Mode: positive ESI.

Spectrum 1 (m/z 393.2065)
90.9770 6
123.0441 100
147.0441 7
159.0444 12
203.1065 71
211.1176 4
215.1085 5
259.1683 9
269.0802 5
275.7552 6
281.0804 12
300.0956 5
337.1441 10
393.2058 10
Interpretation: Tentatively CC(C)=CCc1cc2c(c(CC=C(C)C)c1O)OCC1c3ccc(O)cc3OC21 (C25H28O4, [M+H]+). Class: Isoflavonoids. Elutes at 13.4 min.
Possible structures for C25H28O4 [M+H]+ (probability): CC(C)=CCc1cc2c(c(CC=C(C)C)c1O)OCC1c3ccc(O)cc3OC21 (0.67) | Erythrabyssin II, CC(C)=CCc1cc2c(cc1O)OCC1c3ccc(O)c(CC=C(C)C)c3OC21 (0.04) | 4-Prenylphaseollidin, CC(C)=CCc1c(O)ccc2c1OC1c3ccc(O)c(CC=C(C)C)c3OCC21 (0.03) | CC(C)=CCc1cc2c(c(CC=C(C)C)c1O)OC1c3ccc(O)cc3OCC21 (in silico) (0.03) | something else (0.23)
Peak formulas, by exact mass: m/z 123.0441 C7H7O2+ | m/z 147.0441 C9H7O2+ | m/z 159.0444 C10H7O2+ | m/z 203.1065 C13H15O2+ | m/z 259.1683 C17H23O2+ | m/z 269.0802 C16H13O4+ | m/z 281.0804 C17H13O4+ | m/z 337.1441 C21H21O4+ (loss of C4H8) | m/z 393.2058 precursor

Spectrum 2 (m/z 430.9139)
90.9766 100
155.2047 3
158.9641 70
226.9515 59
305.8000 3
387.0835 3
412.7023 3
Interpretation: Reads as salt cluster ion (C6H6O12Na7+). Elutes at 17.5 min.

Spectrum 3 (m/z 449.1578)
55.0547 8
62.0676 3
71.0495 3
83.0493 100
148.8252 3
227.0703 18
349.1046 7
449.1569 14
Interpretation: Tentatively Calipteryxin, CC=C(C)C(=O)OC1C(OC(=O)C=C(C)C)c2c(ccc3ccc(=O)oc23)OC1(C)C or a related isomer (C24H26O7, [M+Na]+). Class: Coumarins and derivatives. Elutes at 13.6 min.
Possible structures for C24H26O7 [M+Na]+ (probability): CC=C(C)C(=O)OC1c2c(ccc3ccc(=O)oc23)OC(C)(C)C1OC(=O)C(C)=CC (0.17) | CC(C)=CC(=O)OC1c2c(ccc3ccc(=O)oc23)OC(C)(C)C1OC(=O)C=C(C)C (0.13) | Calipteryxin, CC=C(C)C(=O)OC1C(OC(=O)C=C(C)C)c2c(ccc3ccc(=O)oc23)OC1(C)C (0.10) | Decursidin, CC(C)=CC(=O)OC1c2cc3ccc(=O)oc3cc2OC(C)(C)C1OC(=O)C=C(C)C (0.04) | CCC=CC(=O)OC1c2c(ccc3ccc(=O)oc23)OC(C)(C)C1OC(=O)C=CCC (0.04) | something else (0.52)
Peak formulas, by exact mass: m/z 55.0547 C4H7+ | m/z 83.0493 C5H7O+ | m/z 227.0703 C14H11O3+ | m/z 349.1046 C19H18NaO5+ | m/z 449.1569 precursor

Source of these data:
Mass spectrometer: Q Exactive
Preparation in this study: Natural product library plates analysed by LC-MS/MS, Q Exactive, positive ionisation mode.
Material: natural product library plate
Method: Q Exactive, positive mode
Project: NIH NPAC ACONN Natural Products - Q-Exactive - Positive
Keywords: Natural Products
